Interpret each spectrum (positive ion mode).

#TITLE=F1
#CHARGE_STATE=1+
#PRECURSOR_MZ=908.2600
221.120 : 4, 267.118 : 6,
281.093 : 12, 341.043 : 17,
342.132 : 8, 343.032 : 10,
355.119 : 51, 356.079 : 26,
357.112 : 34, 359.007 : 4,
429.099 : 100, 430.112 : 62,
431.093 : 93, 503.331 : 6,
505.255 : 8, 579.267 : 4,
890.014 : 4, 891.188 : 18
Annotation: Reads as siloxane background ion. This scan alone may not settle the call. Retention time: 24.2 min.

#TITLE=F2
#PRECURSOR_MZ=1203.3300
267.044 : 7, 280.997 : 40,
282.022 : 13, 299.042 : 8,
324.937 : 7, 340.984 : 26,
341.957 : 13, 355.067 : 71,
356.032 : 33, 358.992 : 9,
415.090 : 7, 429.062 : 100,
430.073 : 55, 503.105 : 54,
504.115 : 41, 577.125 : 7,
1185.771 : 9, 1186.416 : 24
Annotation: Reads as siloxane background ion. This scan alone may not settle the call. Retention time: 25.9 min.

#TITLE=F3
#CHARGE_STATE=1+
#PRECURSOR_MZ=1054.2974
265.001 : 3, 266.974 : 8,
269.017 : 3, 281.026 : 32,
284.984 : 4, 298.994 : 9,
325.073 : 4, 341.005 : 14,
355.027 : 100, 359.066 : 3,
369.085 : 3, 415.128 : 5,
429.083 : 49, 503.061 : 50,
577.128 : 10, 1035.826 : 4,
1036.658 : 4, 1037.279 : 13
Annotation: Reads as siloxane background ion. This scan alone may not settle the call. Retention time: 25.1 min.

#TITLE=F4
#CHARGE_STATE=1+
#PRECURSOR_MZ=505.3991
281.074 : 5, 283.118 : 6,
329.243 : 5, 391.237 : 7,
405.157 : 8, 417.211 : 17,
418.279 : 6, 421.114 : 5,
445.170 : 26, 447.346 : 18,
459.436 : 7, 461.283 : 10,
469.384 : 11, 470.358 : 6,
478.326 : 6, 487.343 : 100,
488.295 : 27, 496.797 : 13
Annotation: Reads as siloxane background ion. This scan alone may not settle the call. Retention time: 26.1 min.

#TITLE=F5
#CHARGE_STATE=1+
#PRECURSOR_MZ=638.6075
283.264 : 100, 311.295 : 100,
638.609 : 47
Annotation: Best ion formula, uncertain: C40H80NO4+. Retention time: 23.9 min.
Peak formulas, by exact mass: 283.264 = C18H35O2+; 311.295 = C20H39O2+; 638.609 = precursor

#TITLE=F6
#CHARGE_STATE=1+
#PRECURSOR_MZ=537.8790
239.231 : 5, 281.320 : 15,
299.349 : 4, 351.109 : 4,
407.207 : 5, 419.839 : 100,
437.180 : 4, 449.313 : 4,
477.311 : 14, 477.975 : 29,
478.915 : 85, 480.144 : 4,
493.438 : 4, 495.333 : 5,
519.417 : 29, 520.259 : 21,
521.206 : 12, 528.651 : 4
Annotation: Reads as inorganic or metal-containing ion. This scan alone may not settle the call. Retention time: 25.3 min.

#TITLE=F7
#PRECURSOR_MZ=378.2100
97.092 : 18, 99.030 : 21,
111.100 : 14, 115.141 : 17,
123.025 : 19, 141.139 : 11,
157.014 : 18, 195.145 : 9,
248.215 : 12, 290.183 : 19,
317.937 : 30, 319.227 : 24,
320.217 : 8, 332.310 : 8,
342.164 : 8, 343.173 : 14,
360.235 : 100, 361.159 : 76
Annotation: Losses from the precursor: H2O + NH3 to 343.173. Small ions: 141.139 C8H17N2+. No formula scored well. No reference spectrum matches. Retention time: 26.1 min.

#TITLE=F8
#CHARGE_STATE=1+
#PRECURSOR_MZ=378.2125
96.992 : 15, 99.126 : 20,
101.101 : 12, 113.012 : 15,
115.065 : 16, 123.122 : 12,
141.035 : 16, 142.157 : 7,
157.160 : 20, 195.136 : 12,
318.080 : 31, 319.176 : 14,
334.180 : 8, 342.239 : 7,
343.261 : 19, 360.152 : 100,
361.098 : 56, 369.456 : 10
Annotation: Best ion formula, uncertain: C17H32NO8+. This scan alone may not settle the call. Retention time: 25.3 min.

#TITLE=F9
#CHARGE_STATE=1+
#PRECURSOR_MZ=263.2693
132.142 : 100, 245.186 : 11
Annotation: Best ion formula, uncertain: C14H35N2O2+. This scan alone may not settle the call. Some main peaks are unassigned, so the spectrum may be mixed. Retention time: 23.8 min.

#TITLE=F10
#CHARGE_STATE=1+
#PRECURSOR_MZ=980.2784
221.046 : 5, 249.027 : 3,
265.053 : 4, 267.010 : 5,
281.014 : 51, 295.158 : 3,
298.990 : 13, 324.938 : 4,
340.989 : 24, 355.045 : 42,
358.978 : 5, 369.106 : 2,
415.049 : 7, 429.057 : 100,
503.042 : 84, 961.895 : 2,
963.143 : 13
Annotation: Reads as siloxane background ion. This scan alone may not settle the call. Retention time: 24.7 min.

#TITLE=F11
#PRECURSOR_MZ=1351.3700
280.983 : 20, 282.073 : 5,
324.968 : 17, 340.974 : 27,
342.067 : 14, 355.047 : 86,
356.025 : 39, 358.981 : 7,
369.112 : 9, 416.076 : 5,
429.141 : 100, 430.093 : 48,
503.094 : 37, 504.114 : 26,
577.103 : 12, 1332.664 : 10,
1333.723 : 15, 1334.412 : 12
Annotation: Reads as siloxane background ion. This scan alone may not settle the call. Retention time: 26.5 min.

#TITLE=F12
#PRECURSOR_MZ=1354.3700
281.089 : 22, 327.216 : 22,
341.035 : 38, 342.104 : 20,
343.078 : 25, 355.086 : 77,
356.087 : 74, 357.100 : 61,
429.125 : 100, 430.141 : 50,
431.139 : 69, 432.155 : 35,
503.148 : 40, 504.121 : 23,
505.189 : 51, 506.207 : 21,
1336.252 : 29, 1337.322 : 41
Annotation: Reads as siloxane background ion. This scan alone may not settle the call. Retention time: 26.5 min.

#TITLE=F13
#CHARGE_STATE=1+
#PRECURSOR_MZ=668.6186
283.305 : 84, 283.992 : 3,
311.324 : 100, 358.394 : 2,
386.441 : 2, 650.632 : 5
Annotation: Composition C41H82NO5+; not identified further. This scan alone may not settle the call. Some main peaks are unassigned, so the spectrum may be mixed. Retention time: 23.9 min.

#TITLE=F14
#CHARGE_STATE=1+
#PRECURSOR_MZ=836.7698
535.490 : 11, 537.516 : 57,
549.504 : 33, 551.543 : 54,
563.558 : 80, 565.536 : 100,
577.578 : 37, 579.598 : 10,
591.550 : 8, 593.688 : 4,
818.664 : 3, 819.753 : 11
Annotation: Composition C52H102NO6+; not identified further. This scan alone may not settle the call. Retention time: 28.1 min.

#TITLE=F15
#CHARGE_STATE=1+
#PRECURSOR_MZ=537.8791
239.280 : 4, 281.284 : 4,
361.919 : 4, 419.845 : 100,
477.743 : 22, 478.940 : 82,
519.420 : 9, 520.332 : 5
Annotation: Reads as inorganic or metal-containing ion. Retention time: 27.8 min.

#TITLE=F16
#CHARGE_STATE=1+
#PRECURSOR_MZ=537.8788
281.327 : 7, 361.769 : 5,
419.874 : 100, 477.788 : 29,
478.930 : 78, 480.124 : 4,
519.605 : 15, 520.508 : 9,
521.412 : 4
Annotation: Reads as inorganic or metal-containing ion. This scan alone may not settle the call. Retention time: 27.1 min.

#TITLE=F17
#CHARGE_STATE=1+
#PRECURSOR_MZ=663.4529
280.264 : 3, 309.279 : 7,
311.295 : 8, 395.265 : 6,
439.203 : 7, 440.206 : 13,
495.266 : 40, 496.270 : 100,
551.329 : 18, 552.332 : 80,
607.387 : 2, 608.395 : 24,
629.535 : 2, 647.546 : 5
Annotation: Likely Tris(2,4-di-tert-butylphenyl)phosphate, CC(C)(C)c1ccc(OP(=O)(Oc2ccc(C(C)(C)C)cc2C(C)(C)C)Oc2ccc(C(C)(C)C)cc2C(C)(C)C)c(C(C)(C)C)c1 (C42H63O4P, [M+H]+). Retention time: 24.1 min.

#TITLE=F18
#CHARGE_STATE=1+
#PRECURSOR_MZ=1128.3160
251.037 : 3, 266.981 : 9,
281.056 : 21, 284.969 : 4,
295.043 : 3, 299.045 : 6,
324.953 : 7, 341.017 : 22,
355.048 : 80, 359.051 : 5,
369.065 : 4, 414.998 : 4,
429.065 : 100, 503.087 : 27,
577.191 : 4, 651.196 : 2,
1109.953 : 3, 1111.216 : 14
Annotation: Reads as siloxane background ion. This scan alone may not settle the call. Retention time: 25.5 min.

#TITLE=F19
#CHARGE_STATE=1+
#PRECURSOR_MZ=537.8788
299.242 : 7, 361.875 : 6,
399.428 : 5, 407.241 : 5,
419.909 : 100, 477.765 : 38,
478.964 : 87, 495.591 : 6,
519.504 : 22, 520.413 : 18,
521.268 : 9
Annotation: Reads as inorganic or metal-containing ion. Retention time: 25.8 min.

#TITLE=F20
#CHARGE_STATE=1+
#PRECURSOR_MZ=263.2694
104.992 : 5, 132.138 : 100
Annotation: Best ion formula, uncertain: C14H35N2O2+. Retention time: 24.4 min.
Peak formulas, by exact mass: 132.138 = C7H18NO+ (loss of C7H17NO)

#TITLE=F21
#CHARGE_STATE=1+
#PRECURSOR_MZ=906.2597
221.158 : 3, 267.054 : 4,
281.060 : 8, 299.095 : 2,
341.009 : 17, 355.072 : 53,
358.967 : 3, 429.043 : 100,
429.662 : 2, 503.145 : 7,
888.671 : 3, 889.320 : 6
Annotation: Reads as siloxane background ion. This scan alone may not settle the call. Retention time: 24.2 min.

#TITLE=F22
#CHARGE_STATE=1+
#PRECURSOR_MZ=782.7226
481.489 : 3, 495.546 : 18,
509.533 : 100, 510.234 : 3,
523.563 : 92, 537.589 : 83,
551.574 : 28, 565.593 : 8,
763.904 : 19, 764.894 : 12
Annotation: Best ion formula, uncertain: C48H96NO6+. Retention time: 27.4 min.

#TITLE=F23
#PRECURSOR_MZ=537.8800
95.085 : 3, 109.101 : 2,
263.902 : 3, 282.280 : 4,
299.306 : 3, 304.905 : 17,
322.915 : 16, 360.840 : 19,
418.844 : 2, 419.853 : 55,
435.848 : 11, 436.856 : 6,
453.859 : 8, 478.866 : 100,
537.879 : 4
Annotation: Reads as inorganic or metal-containing ion. Retention time: 24.6 min.

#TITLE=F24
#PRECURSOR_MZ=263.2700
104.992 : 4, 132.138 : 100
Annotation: Best ion formula, uncertain: C14H35N2O2+. Retention time: 25.4 min.
Peak formulas, by exact mass: 132.138 = C7H18NO+ (loss of C7H17NO)

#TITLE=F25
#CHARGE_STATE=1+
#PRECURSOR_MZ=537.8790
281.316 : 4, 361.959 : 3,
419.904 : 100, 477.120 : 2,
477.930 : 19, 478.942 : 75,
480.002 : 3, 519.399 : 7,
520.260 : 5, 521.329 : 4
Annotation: Reads as inorganic or metal-containing ion. Retention time: 28.3 min.

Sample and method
Acquired on: LTQ Velos ETD
Run type: blank
Method: LC-MS/MS lipidomics, positive mode
Title: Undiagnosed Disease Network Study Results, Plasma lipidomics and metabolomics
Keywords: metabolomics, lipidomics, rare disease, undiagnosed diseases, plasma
